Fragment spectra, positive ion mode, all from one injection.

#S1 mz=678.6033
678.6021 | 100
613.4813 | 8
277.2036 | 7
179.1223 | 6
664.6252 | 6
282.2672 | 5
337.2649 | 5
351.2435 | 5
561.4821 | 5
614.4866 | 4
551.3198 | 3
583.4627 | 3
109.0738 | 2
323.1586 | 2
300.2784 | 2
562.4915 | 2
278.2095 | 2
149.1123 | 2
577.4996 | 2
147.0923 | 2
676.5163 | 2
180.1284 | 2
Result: Tentative composition C40H81NNaO5+. Another ion of the same compound would help confirm this. Elutes at 7.3 min.

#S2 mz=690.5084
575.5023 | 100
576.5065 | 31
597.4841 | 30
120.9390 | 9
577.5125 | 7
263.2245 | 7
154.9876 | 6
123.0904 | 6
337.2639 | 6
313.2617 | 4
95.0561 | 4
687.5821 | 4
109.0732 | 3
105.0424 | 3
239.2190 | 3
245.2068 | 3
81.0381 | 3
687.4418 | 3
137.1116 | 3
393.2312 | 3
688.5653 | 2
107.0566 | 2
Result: Tentative composition C37H73NO8P+. Likely class: Glycerophospholipids. Elutes at 7.6 min.

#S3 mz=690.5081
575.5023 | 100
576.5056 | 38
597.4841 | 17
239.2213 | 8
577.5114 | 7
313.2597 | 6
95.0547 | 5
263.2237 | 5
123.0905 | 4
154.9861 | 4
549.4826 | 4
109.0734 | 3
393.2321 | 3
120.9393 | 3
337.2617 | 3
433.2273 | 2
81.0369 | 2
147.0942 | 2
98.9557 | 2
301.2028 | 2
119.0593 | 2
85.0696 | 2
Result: Tentative composition C37H73NO8P+. Likely class: Glycerophospholipids. Elutes at 7.0 min.

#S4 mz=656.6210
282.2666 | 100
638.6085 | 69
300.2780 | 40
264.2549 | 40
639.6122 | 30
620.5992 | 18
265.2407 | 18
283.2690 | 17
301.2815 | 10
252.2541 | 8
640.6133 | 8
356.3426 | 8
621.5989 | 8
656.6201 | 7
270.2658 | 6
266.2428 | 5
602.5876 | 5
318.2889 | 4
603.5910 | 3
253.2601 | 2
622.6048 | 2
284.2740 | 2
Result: Losses from the precursor: H2O to 638.6085, 2 H2O to 620.5992. Tentative composition C40H82NO5+. Some main peaks are unassigned, so the spectrum may be mixed. Elutes at 7.2 min.

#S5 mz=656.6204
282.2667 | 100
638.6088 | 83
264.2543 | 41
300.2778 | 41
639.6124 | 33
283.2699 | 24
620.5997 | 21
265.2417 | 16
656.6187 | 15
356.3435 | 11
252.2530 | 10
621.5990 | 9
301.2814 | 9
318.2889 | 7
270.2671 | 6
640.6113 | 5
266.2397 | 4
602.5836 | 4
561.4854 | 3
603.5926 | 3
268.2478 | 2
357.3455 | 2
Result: Losses from the precursor: H2O to 638.6088, 2 H2O to 620.5997. Fragments: 638.6088 C40H80NO4+, 620.5997 C40H78NO3+. Tentative composition C40H82NO5+. Some main peaks are unassigned, so the spectrum may be mixed. Elutes at 7.2 min.

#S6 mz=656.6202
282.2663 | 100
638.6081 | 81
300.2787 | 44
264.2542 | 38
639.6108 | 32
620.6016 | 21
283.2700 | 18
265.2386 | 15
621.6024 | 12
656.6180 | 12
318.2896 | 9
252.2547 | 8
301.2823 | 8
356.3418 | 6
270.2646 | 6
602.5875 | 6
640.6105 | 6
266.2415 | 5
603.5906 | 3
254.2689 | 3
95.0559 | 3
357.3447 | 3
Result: Losses from the precursor: H2O to 638.6081. Fragments: 638.6081 C40H80NO4+, 602.5875 C40H76NO2+. Tentative composition C40H82NO5+. Elutes at 7.2 min.

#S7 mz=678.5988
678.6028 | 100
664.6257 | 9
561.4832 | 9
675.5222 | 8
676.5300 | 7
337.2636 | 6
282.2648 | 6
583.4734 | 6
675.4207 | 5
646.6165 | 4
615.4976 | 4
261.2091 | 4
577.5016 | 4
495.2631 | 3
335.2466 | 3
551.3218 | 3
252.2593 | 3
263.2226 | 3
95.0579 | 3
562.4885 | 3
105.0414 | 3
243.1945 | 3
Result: Tentative composition C40H81NNaO5+. Another ion of the same compound would help confirm this. Elutes at 7.2 min.

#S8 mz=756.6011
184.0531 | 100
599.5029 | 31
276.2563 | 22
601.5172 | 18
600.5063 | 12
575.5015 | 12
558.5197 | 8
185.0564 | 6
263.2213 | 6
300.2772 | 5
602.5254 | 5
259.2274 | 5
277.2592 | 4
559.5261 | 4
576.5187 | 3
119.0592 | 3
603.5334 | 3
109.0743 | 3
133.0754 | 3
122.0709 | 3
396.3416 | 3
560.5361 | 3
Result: Tentative composition C43H82NO9+. This scan alone may not settle the call. Elutes at 7.6 min.

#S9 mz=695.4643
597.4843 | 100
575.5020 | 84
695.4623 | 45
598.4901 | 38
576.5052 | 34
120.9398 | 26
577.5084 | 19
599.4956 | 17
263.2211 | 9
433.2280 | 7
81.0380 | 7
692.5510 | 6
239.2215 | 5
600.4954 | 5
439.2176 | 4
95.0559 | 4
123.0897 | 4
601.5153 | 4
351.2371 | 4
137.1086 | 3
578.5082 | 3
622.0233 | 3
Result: Losses from the precursor: H3PO4 to 597.4843. Probably PA 34:2, C37H69O8P, as [M+Na]+. This scan alone may not settle the call. Elutes at 7.5 min.

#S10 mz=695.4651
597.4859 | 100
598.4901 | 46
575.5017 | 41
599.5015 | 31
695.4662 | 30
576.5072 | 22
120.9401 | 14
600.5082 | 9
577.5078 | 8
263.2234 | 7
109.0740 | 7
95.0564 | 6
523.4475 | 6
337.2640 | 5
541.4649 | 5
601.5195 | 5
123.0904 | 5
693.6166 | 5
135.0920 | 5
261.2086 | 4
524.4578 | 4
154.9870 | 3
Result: Losses from the precursor: H3PO4 to 597.4859. Probably PA 36:5, C39H67O8P, as [M+H]+. This scan alone may not settle the call. Elutes at 6.9 min.

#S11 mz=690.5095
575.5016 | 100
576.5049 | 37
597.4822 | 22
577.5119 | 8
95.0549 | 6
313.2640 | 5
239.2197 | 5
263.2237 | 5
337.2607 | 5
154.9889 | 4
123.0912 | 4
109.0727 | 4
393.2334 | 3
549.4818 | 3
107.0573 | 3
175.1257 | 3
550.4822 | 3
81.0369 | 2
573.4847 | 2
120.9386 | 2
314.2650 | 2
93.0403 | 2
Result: Tentative composition C37H73NO8P+. Likely class: Glycerophospholipids. Elutes at 7.0 min.

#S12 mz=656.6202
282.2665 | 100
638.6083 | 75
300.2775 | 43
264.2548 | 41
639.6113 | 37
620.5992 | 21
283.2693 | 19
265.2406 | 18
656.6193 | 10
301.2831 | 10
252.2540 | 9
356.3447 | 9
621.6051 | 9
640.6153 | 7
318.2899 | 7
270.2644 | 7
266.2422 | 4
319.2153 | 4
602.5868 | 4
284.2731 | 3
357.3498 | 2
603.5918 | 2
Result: Losses from the precursor: H2O to 638.6083, 2 H2O to 620.5992. Fragments: 638.6083 C40H80NO4+, 620.5992 C40H78NO3+. Tentative composition C40H82NO5+. Elutes at 7.3 min.

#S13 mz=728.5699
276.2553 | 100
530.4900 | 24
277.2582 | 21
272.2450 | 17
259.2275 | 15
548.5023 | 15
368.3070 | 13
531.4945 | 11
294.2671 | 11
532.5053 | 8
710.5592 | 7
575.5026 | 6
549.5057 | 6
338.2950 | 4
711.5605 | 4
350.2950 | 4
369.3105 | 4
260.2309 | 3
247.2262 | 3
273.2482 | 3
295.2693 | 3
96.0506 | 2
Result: Losses from the precursor: C6H12O6 to 548.5023. Tentative composition C41H78NO9+. This scan alone may not settle the call. Elutes at 7.1 min.

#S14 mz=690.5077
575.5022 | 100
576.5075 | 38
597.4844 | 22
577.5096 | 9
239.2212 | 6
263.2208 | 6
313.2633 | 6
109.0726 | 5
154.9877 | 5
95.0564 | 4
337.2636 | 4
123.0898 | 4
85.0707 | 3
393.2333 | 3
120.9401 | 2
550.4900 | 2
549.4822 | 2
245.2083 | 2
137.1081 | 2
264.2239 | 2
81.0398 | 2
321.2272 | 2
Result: Tentative composition C37H73NO8P+. Likely class: Glycerophospholipids. Elutes at 7.0 min.

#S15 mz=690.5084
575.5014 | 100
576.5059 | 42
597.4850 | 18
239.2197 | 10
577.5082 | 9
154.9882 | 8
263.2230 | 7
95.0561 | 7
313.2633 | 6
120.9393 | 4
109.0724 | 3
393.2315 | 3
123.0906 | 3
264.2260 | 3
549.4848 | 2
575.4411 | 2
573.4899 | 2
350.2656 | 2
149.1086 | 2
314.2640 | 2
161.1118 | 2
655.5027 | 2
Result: Main product ions: 597.4850 C32H70O7P+, 263.2230 C14H31O4+. Tentative composition C37H73NO8P+. Likely class: Glycerophospholipids. Elutes at 7.1 min.

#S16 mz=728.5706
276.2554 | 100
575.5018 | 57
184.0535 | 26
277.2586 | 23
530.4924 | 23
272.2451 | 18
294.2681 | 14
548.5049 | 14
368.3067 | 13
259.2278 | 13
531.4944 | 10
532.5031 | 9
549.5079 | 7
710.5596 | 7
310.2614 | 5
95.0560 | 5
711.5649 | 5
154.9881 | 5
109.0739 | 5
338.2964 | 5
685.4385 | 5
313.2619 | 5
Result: Losses from the precursor: C6H12O6 to 548.5049. Tentative composition C41H78NO9+. Elutes at 7.1 min.

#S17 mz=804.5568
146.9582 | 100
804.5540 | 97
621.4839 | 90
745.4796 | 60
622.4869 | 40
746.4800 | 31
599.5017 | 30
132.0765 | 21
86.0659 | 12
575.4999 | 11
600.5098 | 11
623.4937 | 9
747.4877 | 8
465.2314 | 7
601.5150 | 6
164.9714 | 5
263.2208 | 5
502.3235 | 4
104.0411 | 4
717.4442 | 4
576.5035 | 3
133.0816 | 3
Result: Losses from the precursor: C3H9N to 745.4796. Tentative composition C44H80NNaO8P+. This scan alone may not settle the call. Elutes at 7.5 min.

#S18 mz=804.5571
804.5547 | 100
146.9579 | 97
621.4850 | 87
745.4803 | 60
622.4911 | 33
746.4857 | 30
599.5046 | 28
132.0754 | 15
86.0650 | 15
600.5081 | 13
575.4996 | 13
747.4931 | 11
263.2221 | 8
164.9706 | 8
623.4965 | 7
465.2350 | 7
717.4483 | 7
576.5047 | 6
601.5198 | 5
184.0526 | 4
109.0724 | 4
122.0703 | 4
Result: Losses from the precursor: C3H9N to 745.4803. Tentative composition C44H80NNaO8P+. This scan alone may not settle the call. Elutes at 7.5 min.

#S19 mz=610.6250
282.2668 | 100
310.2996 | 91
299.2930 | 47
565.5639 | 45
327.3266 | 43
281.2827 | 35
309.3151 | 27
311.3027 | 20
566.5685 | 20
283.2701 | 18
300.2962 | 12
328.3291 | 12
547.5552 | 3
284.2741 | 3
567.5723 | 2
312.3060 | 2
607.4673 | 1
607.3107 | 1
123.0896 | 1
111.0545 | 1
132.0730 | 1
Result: Losses from the precursor: C2H7N to 565.5639. Formula candidates: C38H80N3O2+ (68% of fragment height). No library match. Elutes at 7.4 min.

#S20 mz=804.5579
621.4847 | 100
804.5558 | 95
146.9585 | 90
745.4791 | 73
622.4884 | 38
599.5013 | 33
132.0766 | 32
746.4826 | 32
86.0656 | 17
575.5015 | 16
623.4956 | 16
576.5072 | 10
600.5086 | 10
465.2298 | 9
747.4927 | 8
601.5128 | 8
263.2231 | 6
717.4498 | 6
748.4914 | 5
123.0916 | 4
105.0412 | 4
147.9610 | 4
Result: Tentatively the lipid PC 36:4 (C44H80NO8P, [M+Na]+). This scan alone may not settle the call. Elutes at 7.5 min.

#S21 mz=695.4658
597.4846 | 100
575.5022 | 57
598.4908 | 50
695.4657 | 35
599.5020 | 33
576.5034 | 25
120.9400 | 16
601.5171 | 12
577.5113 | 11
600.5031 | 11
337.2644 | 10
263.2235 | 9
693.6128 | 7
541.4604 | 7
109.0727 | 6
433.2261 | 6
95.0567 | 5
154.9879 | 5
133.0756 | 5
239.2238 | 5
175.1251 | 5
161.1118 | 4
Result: Probably PA 34:2, C37H69O8P, as [M+Na]+. This scan alone may not settle the call. Elutes at 7.0 min.

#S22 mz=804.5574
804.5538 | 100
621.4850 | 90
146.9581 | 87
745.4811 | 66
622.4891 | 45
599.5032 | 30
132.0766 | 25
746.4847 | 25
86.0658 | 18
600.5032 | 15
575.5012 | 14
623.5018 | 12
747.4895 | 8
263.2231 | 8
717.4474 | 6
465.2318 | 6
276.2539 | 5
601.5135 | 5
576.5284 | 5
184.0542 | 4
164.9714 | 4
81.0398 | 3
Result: Losses from the precursor: C3H9N to 745.4811. Tentatively the lipid PC 36:4 (C44H80NO8P, [M+Na]+). This scan alone may not settle the call. Elutes at 7.6 min.

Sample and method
Species: Agaricus thiersii
Acquired on: impact HD
Sample: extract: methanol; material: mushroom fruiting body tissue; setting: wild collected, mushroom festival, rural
Project: Mount Pisgah Mushrooms 2019 Samples
Keywords: Mushrooms, Mount Pisgah
